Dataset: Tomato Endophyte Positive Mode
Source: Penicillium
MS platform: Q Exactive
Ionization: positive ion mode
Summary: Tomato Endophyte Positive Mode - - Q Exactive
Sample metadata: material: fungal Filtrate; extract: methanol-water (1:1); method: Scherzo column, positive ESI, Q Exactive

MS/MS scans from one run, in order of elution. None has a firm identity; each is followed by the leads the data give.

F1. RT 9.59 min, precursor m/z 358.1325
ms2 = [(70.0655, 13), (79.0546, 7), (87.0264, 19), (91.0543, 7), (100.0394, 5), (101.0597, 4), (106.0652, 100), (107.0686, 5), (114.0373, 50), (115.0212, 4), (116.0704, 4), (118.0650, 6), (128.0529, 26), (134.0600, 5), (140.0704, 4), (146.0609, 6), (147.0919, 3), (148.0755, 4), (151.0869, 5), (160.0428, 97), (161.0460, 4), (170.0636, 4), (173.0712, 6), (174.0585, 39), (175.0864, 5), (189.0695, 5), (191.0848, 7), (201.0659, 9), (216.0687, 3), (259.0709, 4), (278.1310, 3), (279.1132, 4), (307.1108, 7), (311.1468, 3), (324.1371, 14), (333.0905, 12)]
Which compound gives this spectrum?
By mass alone: 106.0652 C7H8N+, 91.0543 C7H7+, 70.0655 C4H8N+. Candidate ion formulas, none certain: C17H20N5O2S+ 0.19.

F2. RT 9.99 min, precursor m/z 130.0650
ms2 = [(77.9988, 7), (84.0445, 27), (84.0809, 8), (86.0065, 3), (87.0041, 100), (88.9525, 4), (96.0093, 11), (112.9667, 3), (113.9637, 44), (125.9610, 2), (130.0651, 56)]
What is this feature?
Not annotated.

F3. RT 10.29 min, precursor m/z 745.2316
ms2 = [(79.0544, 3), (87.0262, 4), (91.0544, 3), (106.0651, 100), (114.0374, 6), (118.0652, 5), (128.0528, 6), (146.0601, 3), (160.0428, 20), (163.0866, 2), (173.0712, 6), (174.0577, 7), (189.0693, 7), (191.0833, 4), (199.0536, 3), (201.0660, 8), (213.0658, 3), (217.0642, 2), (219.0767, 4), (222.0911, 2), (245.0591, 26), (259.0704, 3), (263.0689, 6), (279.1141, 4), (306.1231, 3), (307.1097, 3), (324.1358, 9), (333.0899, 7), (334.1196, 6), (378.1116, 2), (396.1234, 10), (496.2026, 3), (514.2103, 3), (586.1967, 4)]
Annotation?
C33H41N6O10S2+; most likely C33H40N6O10S2 as [M+H]+. No structure assigned.
Possible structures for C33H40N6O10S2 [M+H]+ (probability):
- CC1(C)SC(C(NC(=O)C(NC(=O)C(NC(=O)C(NC=O)c2ccccc2)C2NC(C(=O)O)C(C)(C)S2)c2ccccc2)C(=O)O)NC1C(=O)O (in silico): 0.11
- CC1(C)SC(CN(C(=O)O)C(=O)C(NC(=O)C(NC(=O)C(NC=O)c2ccccc2)C2NC(C(=O)O)C(C)(C)S2)c2ccccc2)NC1C(=O)O (in silico): 0.05
- none of these: 0.84

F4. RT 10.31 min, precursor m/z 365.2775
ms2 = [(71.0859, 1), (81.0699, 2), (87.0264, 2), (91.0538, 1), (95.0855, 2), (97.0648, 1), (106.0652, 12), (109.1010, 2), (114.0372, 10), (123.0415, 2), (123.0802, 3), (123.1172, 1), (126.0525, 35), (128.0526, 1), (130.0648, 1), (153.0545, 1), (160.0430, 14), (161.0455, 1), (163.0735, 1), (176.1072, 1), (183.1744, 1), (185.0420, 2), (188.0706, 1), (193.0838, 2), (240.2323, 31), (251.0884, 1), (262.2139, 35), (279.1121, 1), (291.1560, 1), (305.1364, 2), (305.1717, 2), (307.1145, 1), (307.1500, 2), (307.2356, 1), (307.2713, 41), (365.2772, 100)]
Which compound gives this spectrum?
Likely Lauramidopropyl betaine, CCCCCCCCCCCC(=O)NCCC[N+](C)(C)CC(=O)[O-] or a close isomer (C19H38N2O3, [M+Na]+). Likely class: Carboxylic acids and derivatives.
Possible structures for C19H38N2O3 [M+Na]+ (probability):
- Lauramidopropyl betaine, CCCCCCCCCCCC(=O)NCCC[N+](C)(C)CC(=O)[O-]: 0.90
- none of these: 0.10

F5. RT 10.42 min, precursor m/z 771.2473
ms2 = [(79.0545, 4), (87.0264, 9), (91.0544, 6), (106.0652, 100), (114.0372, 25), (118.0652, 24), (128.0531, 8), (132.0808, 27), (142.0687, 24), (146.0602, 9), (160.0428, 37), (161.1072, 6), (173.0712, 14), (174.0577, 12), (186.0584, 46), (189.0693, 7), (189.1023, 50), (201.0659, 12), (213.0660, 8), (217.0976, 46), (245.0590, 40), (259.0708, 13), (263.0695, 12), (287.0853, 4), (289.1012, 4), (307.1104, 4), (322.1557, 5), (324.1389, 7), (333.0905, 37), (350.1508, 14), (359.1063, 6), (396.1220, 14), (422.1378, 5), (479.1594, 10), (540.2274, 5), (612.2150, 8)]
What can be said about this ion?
By mass alone: 132.0808 C9H10N+, 118.0652 C8H8N+, 106.0652 C7H8N+.

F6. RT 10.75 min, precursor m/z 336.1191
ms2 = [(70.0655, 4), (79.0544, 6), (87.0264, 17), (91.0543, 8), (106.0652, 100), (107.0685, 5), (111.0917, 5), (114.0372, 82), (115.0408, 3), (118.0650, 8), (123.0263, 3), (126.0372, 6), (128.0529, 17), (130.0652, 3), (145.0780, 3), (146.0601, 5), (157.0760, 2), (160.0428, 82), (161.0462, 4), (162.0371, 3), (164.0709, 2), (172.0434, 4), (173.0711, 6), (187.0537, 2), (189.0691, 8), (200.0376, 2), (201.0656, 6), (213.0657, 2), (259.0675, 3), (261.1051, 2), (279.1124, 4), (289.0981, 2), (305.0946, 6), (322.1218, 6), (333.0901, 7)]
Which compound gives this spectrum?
By mass alone: 118.0650 C8H8N+, 106.0652 C7H8N+, 91.0543 C7H7+.

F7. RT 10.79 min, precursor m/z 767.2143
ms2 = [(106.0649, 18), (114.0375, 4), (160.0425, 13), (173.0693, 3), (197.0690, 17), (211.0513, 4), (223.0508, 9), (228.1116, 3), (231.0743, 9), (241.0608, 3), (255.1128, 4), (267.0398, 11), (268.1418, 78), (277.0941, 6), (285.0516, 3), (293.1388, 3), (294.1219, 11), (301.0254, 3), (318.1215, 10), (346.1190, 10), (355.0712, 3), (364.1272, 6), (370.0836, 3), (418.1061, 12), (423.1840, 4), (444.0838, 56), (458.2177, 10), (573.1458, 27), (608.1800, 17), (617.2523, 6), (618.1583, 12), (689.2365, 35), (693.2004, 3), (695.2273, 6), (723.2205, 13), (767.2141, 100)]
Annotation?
Best ion formula, uncertain: C33H40N6NaO10S2+.

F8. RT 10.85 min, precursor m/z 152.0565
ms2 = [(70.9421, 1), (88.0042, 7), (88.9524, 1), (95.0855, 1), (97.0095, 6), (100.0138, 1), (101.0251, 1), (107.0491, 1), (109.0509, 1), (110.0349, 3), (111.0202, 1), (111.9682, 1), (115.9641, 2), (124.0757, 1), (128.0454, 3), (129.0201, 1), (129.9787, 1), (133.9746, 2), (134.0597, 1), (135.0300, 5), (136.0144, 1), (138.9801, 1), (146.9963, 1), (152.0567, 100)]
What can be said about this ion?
Losses from the precursor: NH3 to 135.0300, HNCO to 109.0509. Ion formula C5H6N5O+; adduct and structure open.
